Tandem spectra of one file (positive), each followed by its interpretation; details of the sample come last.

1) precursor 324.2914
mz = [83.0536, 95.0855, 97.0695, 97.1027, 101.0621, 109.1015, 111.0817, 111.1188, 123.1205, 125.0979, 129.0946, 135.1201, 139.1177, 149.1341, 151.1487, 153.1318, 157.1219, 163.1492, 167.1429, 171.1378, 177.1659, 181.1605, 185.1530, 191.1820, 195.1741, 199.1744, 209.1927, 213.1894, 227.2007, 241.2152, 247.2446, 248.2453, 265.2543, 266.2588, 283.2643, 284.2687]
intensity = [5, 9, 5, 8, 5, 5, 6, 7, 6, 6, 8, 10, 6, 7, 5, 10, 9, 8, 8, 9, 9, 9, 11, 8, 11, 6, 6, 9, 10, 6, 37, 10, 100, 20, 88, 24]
ion = ["", "C7H11+", "", "", "", "C8H13+", "", "", "", "", "", "", "", "", "C11H19+", "", "C9H17O2+", "", "C11H19O+", "C10H19O2+", "", "", "C11H21O2+", "", "C13H23O+", "", "", "", "C14H27O2+", "C15H29O2+", "", "", "C18H33O+", "", "C18H35O2+", ""]
Assignment: Tentative composition C20H38NO2+. Retention time: 7.8 min.

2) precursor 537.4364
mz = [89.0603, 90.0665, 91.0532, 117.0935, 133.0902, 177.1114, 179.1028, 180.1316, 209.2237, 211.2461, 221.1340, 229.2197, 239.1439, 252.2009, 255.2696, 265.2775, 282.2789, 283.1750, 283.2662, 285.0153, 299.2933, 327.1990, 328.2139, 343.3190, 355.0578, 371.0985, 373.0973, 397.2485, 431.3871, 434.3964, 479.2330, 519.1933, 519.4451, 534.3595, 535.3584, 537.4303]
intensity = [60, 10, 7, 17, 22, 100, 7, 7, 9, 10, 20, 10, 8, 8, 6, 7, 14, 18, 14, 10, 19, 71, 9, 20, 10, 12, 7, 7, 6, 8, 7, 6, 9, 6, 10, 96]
ion = ["", "", "C7H7+", "", "", "", "", "", "", "", "", "", "", "", "C17H35O+", "", "", "C12H27O7+", "", "", "C19H39O2+", "C14H31O8+", "", "C21H43O3+", "", "", "", "", "", "", "", "", "", "", "", "precursor"]
Assignment: Tentative composition C29H61O8+. Retention time: 7.7 min.
Candidates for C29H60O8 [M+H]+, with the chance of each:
CCCCCCCCCCCCCCCOCCOCCOCCOCCOCCOCCOCCO, p=0.18
CCCCCCCCC(CCCCCC)OCCOCCOCCOCCOCCOCCOCCO, p=0.06
CC(C)(C)OCCCCCCCCCCCCCOCCOCCOCCOCCOCCOCCO, p=0.05
other, p=0.71

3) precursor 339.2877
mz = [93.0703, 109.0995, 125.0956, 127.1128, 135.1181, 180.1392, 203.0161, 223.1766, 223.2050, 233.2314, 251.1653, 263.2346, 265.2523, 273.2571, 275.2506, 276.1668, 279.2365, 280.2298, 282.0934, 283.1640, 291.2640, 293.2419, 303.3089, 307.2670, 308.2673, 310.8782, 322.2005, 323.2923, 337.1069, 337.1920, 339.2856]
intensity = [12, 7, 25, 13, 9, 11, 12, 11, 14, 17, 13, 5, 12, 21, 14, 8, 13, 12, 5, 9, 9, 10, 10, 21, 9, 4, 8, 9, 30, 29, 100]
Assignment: Small ions: 127.1128 C8H15O+, 93.0703 C7H9+. Retention time: 7.8 min.

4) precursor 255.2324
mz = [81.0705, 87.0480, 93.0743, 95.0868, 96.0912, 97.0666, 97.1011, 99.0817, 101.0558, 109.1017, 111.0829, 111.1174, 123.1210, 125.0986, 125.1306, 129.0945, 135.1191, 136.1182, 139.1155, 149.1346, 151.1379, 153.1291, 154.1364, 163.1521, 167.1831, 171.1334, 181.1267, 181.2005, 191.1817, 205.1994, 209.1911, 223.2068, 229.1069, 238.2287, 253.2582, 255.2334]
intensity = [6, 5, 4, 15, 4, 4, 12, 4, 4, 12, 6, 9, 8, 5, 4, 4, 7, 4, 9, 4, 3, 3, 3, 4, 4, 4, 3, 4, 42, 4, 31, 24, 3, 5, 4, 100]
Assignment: Ion formula C16H31O2+; adduct and structure open. A better scan would help confirm this. Retention time: 7.8 min.

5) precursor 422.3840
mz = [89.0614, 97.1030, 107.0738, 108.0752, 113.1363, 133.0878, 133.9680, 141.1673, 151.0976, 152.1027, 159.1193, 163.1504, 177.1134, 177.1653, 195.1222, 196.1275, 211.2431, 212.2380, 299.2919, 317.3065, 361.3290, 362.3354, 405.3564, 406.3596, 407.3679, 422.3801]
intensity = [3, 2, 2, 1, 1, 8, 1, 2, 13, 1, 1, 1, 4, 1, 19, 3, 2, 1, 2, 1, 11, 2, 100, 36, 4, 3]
ion = ["", "", "", "", "", "", "", "", "", "", "", "", "", "", "C8H19O5+", "", "", "", "", "", "C21H45O4+", "", "C23H49O5+", "", "", "precursor"]
Assignment: [M+NH4]+ of C23H48O5; a weak lead is 2-[2-[2-(2-pentadecoxyethoxy)ethoxy]ethoxy]ethanol, CCCCCCCCCCCCCCCOCCOCCOCCOCCO or something close to it. Likely class: Organooxygen compounds. Retention time: 7.7 min.
Candidates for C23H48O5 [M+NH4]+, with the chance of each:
2-[2-[2-(2-pentadecoxyethoxy)ethoxy]ethoxy]ethanol, CCCCCCCCCCCCCCCOCCOCCOCCOCCO, p=0.64
other, p=0.36

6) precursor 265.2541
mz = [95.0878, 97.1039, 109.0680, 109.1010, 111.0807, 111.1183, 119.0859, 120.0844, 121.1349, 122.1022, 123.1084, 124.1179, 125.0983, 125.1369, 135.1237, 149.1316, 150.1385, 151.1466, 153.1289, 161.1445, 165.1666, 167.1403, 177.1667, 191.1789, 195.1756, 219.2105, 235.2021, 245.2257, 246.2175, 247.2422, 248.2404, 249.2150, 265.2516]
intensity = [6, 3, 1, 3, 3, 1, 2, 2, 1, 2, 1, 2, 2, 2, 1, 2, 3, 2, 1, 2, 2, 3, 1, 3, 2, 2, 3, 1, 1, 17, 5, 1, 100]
ion = ["", "", "", "C8H13+", "C7H11O+", "", "C9H11+", "", "", "", "", "", "", "", "", "C11H17+", "", "C11H19+", "", "", "", "", "", "C14H23+", "C13H23O+", "C16H27+", "", "", "", "C18H31+", "", "", "precursor"]
Assignment: Tentative composition C18H33O+. Retention time: 7.8 min.

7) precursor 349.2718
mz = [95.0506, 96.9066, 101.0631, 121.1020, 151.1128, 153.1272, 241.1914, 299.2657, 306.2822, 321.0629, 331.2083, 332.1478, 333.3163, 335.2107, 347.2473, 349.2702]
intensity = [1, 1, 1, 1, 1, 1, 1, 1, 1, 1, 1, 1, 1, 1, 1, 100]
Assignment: Tentative composition C22H37O3+. A better scan would help confirm this. Retention time: 7.8 min.

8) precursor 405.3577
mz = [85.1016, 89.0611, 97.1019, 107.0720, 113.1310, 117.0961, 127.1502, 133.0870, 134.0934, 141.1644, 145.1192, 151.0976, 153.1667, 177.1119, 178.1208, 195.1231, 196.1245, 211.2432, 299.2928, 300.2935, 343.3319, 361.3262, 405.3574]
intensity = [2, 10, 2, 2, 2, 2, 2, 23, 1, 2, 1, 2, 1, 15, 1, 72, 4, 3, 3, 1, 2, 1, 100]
ion = ["", "", "", "", "", "", "", "", "", "", "", "", "", "", "", "C8H19O5+", "", "", "C19H39O2+", "", "", "", "precursor"]
Assignment: [M+H]+ of C23H48O5; a weak lead is 2-[2-[2-(2-pentadecoxyethoxy)ethoxy]ethoxy]ethanol, CCCCCCCCCCCCCCCOCCOCCOCCOCCO or something close to it. Likely class: Organooxygen compounds. Retention time: 7.7 min.
Candidates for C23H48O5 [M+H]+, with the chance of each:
2-[2-[2-(2-pentadecoxyethoxy)ethoxy]ethoxy]ethanol, CCCCCCCCCCCCCCCOCCOCCOCCOCCO, p=0.66
other, p=0.34

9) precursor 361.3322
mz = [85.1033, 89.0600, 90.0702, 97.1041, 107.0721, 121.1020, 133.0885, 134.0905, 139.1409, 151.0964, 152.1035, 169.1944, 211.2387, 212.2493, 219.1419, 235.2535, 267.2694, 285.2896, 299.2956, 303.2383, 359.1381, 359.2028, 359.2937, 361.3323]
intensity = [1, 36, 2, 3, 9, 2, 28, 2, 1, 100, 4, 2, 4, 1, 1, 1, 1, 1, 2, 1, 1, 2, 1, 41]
ion = ["", "", "", "", "", "", "", "", "", "C6H15O4+", "", "", "", "", "", "", "", "", "", "", "", "", "", "precursor"]
Assignment: [M+H]+ of C21H44O4; a weak lead is 2-[2-(2-pentadecoxyethoxy)ethoxy]ethanol, CCCCCCCCCCCCCCCOCCOCCOCCO or something close to it. A better scan would help confirm this. Retention time: 7.7 min.
Candidates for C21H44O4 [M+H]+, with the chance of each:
2-[2-(2-pentadecoxyethoxy)ethoxy]ethanol, CCCCCCCCCCCCCCCOCCOCCOCCO, p=0.62
1-[2-[2-(2-pentoxyethoxy)ethoxy]ethoxy]decane, CCCCCCCCCCOCCOCCOCCOCCCCC, p=0.03
other, p=0.35

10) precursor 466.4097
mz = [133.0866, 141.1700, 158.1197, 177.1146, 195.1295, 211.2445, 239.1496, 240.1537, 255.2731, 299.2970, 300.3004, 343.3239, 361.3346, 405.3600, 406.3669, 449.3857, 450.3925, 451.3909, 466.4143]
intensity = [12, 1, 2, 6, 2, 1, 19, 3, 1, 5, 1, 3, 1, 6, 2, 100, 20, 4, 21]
ion = ["", "", "", "", "", "", "C10H23O6+", "", "", "", "", "", "", "C23H49O5+", "", "C25H53O6+", "", "", "precursor"]
Assignment: [M+NH4]+ of C25H52O6; a weak lead is CCCCCCCCCCCCCCCOCCOCCOCCOCCOCCO or something close to it. Retention time: 7.7 min.
Candidates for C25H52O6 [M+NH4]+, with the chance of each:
CCCCCCCCCCCCCCCOCCOCCOCCOCCOCCO, p=0.58
other, p=0.42

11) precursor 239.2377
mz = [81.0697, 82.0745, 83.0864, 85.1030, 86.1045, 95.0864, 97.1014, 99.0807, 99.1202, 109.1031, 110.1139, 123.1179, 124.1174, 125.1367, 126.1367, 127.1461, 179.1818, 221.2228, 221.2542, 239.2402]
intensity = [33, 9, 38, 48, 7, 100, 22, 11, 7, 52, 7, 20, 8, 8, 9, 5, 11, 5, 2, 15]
ion = ["C6H9+", "", "C6H11+", "", "", "C7H11+", "C7H13+", "C6H11O+", "", "", "", "C9H15+", "", "", "", "", "", "", "", ""]
Assignment: Likely formula C16H32O2 ([M+H-H2O]+, ion C16H31O+). Likely class: Fatty Acyls. A better scan would help confirm this. Retention time: 7.7 min.
Candidates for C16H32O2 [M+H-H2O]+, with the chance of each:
Palmitic acid, CCCCCCCCCCCCCCCC(=O)O, p=0.42
2,3-dimethyltetradecanoic acid, CCCCCCCCCCCC(C)C(C)C(=O)O, p=0.03
other, p=0.55

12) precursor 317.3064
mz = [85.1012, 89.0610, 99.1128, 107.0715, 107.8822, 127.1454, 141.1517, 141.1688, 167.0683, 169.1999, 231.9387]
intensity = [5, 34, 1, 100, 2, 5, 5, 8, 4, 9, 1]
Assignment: Tentative composition C19H41O3+. A better scan would help confirm this. Retention time: 7.8 min.

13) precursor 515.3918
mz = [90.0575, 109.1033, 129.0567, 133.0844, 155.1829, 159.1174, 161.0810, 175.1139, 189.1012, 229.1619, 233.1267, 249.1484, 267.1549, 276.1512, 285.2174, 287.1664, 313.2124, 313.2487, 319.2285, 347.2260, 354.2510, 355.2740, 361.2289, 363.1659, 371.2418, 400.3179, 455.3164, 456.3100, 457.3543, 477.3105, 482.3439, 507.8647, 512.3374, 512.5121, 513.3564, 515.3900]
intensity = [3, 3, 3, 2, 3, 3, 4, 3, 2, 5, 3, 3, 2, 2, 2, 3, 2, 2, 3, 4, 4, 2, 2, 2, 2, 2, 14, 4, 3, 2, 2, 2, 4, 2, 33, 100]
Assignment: Tentative composition C27H56NaO7+. Another ion of the same compound would help confirm this. Retention time: 7.8 min.

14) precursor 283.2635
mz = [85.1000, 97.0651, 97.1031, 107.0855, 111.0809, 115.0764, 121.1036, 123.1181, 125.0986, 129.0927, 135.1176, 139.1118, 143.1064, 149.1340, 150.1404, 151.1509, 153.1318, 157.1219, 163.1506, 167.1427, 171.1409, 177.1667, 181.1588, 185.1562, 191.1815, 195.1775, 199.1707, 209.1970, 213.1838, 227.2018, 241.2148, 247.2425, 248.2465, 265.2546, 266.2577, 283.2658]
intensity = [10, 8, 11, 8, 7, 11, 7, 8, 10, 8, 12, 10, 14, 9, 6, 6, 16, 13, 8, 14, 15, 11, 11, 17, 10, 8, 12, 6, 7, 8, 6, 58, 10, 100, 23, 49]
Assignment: Ion formula C18H35O2+; adduct and structure open. A better scan would help confirm this. Retention time: 7.8 min.

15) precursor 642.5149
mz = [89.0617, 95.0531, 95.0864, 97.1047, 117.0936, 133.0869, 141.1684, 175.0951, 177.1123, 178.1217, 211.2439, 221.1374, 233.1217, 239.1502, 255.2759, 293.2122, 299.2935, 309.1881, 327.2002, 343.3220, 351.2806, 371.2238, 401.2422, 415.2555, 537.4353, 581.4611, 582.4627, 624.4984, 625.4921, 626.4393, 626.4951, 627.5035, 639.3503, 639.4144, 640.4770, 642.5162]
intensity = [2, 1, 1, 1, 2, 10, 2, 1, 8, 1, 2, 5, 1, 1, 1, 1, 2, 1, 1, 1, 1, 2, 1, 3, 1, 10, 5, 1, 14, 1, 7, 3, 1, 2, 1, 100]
ion = ["", "", "C7H11+", "", "", "C6H13O3+", "", "C8H15O4+", "C8H17O4+", "C11H16NO+", "", "C10H21O5+", "", "C10H23O6+", "", "C18H29O3+", "C19H39O2+", "C14H29O7+", "C14H31O8+", "C21H43O3+", "", "", "", "C18H39O10+", "C29H61O8+", "C31H65O9+", "", "C33H70NO9+", "C33H69O10+", "", "", "", "", "", "", "precursor"]
Assignment: [M+NH4]+ of C33H68O10; a weak lead is CCCCCCCCCCCCCCCOCCOCCOCCOCCOCCOCCOCCOCCOCCO or something close to it. Retention time: 7.6 min.
Candidates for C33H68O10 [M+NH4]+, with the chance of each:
CCCCCCCCCCCCCCCOCCOCCOCCOCCOCCOCCOCCOCCOCCO, p=0.37
other, p=0.63

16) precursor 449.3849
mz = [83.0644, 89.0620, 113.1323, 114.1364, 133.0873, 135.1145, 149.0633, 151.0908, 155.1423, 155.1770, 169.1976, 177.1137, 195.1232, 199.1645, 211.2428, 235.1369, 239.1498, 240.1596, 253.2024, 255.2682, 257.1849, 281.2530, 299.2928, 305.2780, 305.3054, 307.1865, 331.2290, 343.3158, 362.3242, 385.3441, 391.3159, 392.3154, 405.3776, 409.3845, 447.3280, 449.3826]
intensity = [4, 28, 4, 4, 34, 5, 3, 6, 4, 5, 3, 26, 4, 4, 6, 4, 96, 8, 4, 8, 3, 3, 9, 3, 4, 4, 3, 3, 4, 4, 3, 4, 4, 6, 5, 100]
ion = ["", "", "C8H17+", "", "", "", "", "", "", "", "", "", "C8H19O5+", "", "C15H31+", "", "C10H23O6+", "", "", "C17H35O+", "", "", "C19H39O2+", "", "", "", "", "", "", "", "", "", "", "", "", "precursor"]
Assignment: Likely formula C25H52O6 ([M+H]+, ion C25H53O6+). A better scan would help confirm this. Retention time: 7.7 min.
Candidates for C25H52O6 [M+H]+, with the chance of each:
CCCCCCCCCCCCCCCOCCOCCOCCOCCOCCO, p=0.31
CCCCCCCCOCCOCCOCCOCCOCCOCCCCCCC, p=0.09
CCCCCCCCCCOCCOCCOCCOCCOCCOCCCCC, p=0.06
CCCCCCCCCCOCCOCCOCCOCCOCCOCC(C)CC, p=0.04
other, p=0.50

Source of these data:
Source: Homo sapiens
Mass spectrometer: maXis
Preparation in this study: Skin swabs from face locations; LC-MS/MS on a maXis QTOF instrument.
Run details: material: facial skin swab; time: day 14, 0 hours after use; treatment: Colgate facial cleanser
Study: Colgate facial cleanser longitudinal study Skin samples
Keywords: Facial cleanser, skin, temporal
Repository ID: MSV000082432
